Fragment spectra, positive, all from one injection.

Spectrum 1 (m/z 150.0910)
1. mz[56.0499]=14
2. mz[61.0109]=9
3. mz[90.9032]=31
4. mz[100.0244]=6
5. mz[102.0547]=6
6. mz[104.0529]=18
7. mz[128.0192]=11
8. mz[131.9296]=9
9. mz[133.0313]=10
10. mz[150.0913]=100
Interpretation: Small ions: 56.0499 C3H6N+. tR 0.4 min.

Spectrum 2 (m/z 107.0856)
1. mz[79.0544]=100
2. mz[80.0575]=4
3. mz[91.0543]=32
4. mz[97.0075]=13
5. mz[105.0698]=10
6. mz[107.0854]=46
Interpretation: Ion formula probably C8H11+. tR 2.6 min.
Assigned peaks: 79.0544 C6H7+ (loss of C2H4) | 91.0543 C7H7+ (loss of CH4) | 107.0854 C8H11+ precursor

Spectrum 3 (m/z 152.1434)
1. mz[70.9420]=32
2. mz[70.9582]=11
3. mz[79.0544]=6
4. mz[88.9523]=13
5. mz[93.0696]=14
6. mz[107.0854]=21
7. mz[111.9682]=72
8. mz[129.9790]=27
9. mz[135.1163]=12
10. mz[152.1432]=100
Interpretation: The ion is C10H18N+. Much of the strong signal is not assigned to this ion. tR 3.5 min.

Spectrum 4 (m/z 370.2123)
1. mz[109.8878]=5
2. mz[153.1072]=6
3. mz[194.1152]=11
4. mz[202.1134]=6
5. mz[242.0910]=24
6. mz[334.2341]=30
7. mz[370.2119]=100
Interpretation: Ion formula probably C18H34ClNNaO3+. tR 6.0 min.
Assigned peaks: 194.1152 C9H17NNaO2+ | 242.0910 C10H18ClNNaO2+ | 334.2341 C18H33NNaO3+ (loss of HCl) | 370.2119 C18H34ClNNaO3+ precursor

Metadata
Source: Homo sapiens
Instrument: Q Exactive
Study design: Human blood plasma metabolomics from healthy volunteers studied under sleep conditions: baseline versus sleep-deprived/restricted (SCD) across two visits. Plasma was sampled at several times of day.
Time: Visit2
Clinical group: sleep deprivation
Sampling clock time: 17:20
Method: C18 positive mode Q Exactive
Material: blood plasma
Extract: methanol-water (4:1)
Study: ONR Primary - Human-Plasma
